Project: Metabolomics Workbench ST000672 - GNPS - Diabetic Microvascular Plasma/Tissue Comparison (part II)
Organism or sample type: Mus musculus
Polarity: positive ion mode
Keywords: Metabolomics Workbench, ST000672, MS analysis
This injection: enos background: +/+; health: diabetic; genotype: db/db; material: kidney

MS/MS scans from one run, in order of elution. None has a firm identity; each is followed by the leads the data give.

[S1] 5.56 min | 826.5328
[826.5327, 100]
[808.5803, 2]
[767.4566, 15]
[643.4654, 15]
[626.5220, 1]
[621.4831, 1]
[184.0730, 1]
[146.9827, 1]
Ion formula C46H78NNaO8P+; adduct and structure open.

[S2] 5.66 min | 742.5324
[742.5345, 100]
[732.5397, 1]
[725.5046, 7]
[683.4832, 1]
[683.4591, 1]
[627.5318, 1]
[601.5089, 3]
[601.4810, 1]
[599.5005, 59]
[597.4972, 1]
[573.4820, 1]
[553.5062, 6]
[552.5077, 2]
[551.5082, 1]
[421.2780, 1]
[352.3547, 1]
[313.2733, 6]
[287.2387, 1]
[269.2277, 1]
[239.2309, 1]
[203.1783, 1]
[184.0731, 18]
Tentative composition C41H77NO8P+. Class: Glycerophospholipids.
Peaks: 184.0731 C5H15NO4P+; 313.2733 C19H37O3+; 599.5005 C39H67O4+; 742.5345 C41H77NO8P+ precursor

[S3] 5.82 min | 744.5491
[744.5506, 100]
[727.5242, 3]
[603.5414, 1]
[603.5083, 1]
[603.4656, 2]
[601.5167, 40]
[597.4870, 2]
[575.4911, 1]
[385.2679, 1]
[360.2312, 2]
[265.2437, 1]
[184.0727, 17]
Tentative composition C41H79NO8P+. Class: Glycerophospholipids.
Peaks: 184.0727 C5H15NO4P+; 601.5167 C39H69O4+; 727.5242 C41H76O8P+; 744.5506 C41H79NO8P+ precursor

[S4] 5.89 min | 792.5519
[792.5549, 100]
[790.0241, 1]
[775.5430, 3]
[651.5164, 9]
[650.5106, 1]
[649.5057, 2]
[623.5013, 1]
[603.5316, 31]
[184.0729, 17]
Tentative composition C45H79NO8P+. This scan alone may not settle the call.
Peaks: 184.0729 C5H15NO4P+; 603.5316 C39H71O4+; 792.5549 C45H79NO8P+ precursor

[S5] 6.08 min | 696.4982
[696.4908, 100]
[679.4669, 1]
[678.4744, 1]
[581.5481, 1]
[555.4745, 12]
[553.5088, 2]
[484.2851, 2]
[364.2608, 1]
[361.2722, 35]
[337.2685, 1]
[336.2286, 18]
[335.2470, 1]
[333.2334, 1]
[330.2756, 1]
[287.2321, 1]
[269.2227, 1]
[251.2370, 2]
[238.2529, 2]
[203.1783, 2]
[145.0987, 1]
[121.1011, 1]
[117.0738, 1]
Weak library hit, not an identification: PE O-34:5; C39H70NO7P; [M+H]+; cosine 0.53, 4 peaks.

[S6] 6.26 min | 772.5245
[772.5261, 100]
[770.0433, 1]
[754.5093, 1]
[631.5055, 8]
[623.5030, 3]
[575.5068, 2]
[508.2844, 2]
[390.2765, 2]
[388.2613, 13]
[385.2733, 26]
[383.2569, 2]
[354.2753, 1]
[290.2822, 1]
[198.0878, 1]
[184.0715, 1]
Likely the lipid PE O-40:9 (C45H74NO7P, [M+H]+).
Peaks: 198.0878 C6H17NO4P+; 390.2765 C20H41NO4P+; 508.2844 C27H43NO6P+; 772.5261 C45H75NO7P+ precursor

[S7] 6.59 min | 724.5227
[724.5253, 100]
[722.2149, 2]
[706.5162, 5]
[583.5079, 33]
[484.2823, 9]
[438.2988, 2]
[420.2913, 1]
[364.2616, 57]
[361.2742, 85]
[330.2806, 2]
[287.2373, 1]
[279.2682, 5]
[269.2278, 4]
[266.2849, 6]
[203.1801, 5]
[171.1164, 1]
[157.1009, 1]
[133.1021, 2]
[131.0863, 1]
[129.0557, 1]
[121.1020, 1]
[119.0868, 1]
A weak lead: PE O-36:5, C41H74NO7P, [M+H]+.
Peaks: 203.1801 C15H23+; 266.2849 C18H36N+; 269.2278 C20H29+; 279.2682 C19H35O+; 361.2742 C23H37O3+; 484.2823 C25H43NO6P+; 583.5079 C39H67O3+; 706.5162 C41H73NO6P+; 724.5253 C41H75NO7P+ precursor

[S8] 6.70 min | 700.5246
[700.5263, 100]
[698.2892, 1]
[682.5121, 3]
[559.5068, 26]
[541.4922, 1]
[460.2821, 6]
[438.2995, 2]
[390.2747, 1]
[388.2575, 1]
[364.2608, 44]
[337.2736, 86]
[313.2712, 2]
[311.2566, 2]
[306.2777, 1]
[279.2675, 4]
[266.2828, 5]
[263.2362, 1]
A weak lead: PE O-34:3, C39H74NO7P, [M+H]+.
Peaks: 266.2828 C18H36N+; 279.2675 C19H35O+; 337.2736 C21H37O3+; 364.2608 C18H39NO4P+; 460.2821 C23H43NO6P+; 559.5068 C37H67O3+; 700.5263 C39H75NO7P+ precursor

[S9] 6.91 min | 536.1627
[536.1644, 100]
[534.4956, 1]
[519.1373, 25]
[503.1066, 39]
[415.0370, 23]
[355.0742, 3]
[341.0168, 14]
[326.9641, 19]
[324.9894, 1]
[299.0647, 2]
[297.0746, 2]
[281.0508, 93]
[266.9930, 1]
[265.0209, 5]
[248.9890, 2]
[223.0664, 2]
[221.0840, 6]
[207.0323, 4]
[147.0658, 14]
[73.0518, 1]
Likely siloxane background ion.

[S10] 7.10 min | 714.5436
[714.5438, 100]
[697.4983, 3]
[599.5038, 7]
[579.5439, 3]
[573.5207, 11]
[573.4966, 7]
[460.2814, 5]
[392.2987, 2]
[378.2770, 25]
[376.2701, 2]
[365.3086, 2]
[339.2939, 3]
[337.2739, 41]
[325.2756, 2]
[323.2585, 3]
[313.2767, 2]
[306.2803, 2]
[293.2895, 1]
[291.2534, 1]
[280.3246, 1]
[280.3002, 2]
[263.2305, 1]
Tentative composition C40H77NO7P+.
Peaks: 280.3002 C19H38N+; 306.2803 C20H36NO+; 323.2585 C20H35O3+; 337.2739 C21H37O3+; 460.2814 C23H43NO6P+; 573.5207 C38H69O3+; 599.5038 C39H67O4+; 714.5438 C40H77NO7P+ precursor

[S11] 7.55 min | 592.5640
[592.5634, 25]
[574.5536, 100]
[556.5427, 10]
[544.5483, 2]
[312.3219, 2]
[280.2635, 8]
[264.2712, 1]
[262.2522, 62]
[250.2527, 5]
A weak lead: Cer 38:2;O2, C38H73NO3, [M+H]+.
Peaks: 250.2527 C17H32N+; 262.2522 C18H32N+; 280.2635 C18H34NO+; 556.5427 C38H70NO+; 574.5536 C38H72NO2+; 592.5634 C38H74NO3+ precursor

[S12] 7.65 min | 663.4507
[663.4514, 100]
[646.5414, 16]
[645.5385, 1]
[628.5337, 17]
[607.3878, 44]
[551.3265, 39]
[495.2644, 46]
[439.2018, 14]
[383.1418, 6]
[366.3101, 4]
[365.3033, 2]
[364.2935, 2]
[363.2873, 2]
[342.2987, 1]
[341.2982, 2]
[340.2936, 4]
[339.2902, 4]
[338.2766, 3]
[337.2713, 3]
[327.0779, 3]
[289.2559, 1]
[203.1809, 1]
[M+H]+ of C42H63O4P, probably Tris(2,4-di-tert-butylphenyl)phosphate, CC(C)(C)c1ccc(OP(=O)(Oc2ccc(C(C)(C)C)cc2C(C)(C)C)Oc2ccc(C(C)(C)C)cc2C(C)(C)C)c(C(C)(C)C)c1. Class: Organic phosphoric acids and derivatives.
Peaks: 327.0779 C18H16O4P+; 383.1418 C22H24O4P+; 439.2018 C26H32O4P+; 495.2644 C30H40O4P+; 551.3265 C34H48O4P+; 607.3878 C38H56O4P+; 663.4514 C42H64O4P+ precursor
Candidates for C42H63O4P [M+H]+, with the chance of each: 76% Tris(2,4-di-tert-butylphenyl)phosphate, CC(C)(C)c1ccc(OP(=O)(Oc2ccc(C(C)(C)C)cc2C(C)(C)C)Oc2ccc(C(C)(C)C)cc2C(C)(C)C)c(C(C)(C)C)c1; 4% tris(3,5-ditert-butylphenyl) phosphate, CC(C)(C)c1cc(OP(=O)(Oc2cc(C(C)(C)C)cc(C(C)(C)C)c2)Oc2cc(C(C)(C)C)cc(C(C)(C)C)c2)cc(C(C)(C)C)c1; 20% none of these

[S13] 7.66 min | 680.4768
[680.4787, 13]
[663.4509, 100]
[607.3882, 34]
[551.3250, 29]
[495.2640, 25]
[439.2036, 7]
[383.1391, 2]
[M+NH4]+ of C42H63O4P; probably Tris(2,4-di-tert-butylphenyl)phosphate, CC(C)(C)c1ccc(OP(=O)(Oc2ccc(C(C)(C)C)cc2C(C)(C)C)Oc2ccc(C(C)(C)C)cc2C(C)(C)C)c(C(C)(C)C)c1 or a near isomer. Class: Organic phosphoric acids and derivatives.
Peaks: 439.2036 C26H32O4P+; 495.2640 C30H40O4P+; 607.3882 C38H56O4P+; 663.4509 C42H64O4P+; 680.4787 C42H67NO4P+ precursor
Candidates for C42H63O4P [M+NH4]+, with the chance of each: 36% Tris(2,4-di-tert-butylphenyl)phosphate, CC(C)(C)c1ccc(OP(=O)(Oc2ccc(C(C)(C)C)cc2C(C)(C)C)Oc2ccc(C(C)(C)C)cc2C(C)(C)C)c(C(C)(C)C)c1; 4% tris(3,5-ditert-butylphenyl) phosphate, CC(C)(C)c1cc(OP(=O)(Oc2cc(C(C)(C)C)cc(C(C)(C)C)c2)Oc2cc(C(C)(C)C)cc(C(C)(C)C)c2)cc(C(C)(C)C)c1; 60% none of these

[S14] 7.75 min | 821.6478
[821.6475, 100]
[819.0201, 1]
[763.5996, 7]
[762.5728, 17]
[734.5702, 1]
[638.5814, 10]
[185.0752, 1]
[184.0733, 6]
Likely the lipid SM 41:2;O2 (C46H91N2O6P, [M+Na]+).
Peaks: 762.5728 C43H82NNaO6P+; 763.5996 C44H85NaO6P+; 821.6475 C46H91N2NaO6P+ precursor

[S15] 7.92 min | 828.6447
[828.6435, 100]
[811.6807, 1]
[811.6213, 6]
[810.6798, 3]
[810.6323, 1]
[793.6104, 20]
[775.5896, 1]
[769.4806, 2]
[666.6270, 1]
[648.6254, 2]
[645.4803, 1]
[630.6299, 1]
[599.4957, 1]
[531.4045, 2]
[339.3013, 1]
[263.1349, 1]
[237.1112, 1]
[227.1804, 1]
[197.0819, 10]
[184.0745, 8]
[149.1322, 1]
Mass differences fit NH3 to 811.6213, H2O + NH3 to 793.6104.

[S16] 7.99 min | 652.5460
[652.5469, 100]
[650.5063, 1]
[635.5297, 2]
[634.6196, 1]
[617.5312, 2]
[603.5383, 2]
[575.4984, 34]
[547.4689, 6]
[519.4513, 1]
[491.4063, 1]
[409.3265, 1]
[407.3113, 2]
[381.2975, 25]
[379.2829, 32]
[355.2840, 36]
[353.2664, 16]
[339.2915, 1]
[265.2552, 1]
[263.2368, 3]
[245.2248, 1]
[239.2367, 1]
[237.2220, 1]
Tentative composition C39H74NO6+.
Peaks: 263.2368 C18H31O+; 355.2840 C21H39O4+; 379.2829 C23H39O4+; 381.2975 C23H41O4+; 547.4689 C35H63O4+; 652.5469 C39H74NO6+ precursor

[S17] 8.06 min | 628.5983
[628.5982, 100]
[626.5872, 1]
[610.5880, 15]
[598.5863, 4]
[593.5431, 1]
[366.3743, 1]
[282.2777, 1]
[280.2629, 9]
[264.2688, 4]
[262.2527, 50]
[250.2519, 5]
A weak lead: Cer 42:3;O2, C42H79NO3, [M+H-H2O]+.
Peaks: 250.2519 C17H32N+; 262.2527 C18H32N+; 264.2688 C18H34N+; 280.2629 C18H34NO+; 628.5982 C42H78NO2+ precursor

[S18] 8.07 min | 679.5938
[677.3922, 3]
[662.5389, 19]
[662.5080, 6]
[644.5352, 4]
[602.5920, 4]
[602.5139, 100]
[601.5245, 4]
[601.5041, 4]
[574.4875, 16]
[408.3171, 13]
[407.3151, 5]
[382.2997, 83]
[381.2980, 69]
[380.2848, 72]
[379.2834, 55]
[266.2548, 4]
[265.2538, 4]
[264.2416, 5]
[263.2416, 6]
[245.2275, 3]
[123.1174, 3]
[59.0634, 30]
Tentative composition C41H79N2O5+. This ion alone may not settle the call.

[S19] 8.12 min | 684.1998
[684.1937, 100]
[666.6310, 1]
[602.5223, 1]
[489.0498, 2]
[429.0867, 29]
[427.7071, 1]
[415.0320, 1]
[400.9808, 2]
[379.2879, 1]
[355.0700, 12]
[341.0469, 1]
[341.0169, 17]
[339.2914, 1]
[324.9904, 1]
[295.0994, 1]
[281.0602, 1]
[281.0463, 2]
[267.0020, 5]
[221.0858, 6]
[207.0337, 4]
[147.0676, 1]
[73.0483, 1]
Likely siloxane background ion.

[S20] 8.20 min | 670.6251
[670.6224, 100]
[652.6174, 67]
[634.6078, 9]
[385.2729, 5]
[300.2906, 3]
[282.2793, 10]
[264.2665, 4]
Likely inorganic or metal-containing ion.

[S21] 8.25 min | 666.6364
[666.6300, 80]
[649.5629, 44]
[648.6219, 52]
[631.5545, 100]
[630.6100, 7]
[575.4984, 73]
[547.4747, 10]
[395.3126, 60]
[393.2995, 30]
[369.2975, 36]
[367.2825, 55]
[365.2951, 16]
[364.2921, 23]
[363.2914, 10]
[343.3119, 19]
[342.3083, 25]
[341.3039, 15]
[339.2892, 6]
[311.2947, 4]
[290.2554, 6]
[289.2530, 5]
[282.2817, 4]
Ion formula C42H84NO4+; adduct and structure open. This scan alone may not settle the call.

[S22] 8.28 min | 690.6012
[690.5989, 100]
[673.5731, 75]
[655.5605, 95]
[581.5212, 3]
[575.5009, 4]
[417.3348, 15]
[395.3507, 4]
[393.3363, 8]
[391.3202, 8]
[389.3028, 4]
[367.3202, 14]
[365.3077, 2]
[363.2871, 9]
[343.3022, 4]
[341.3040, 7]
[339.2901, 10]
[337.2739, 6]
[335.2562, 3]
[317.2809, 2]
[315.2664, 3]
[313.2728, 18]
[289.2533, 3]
Ion formula C43H80NO5+; adduct and structure open. Class: Glycerolipids.
Peaks: 313.2728 C19H37O3+; 337.2739 C21H37O3+; 339.2901 C21H39O3+; 341.3040 C21H41O3+; 363.2871 C23H39O3+; 367.3202 C23H43O3+; 391.3202 C25H43O3+; 393.3363 C25H45O3+; 395.3507 C25H47O3+; 417.3348 C27H45O3+; 673.5731 C43H77O5+; 690.5989 C43H80NO5+ precursor
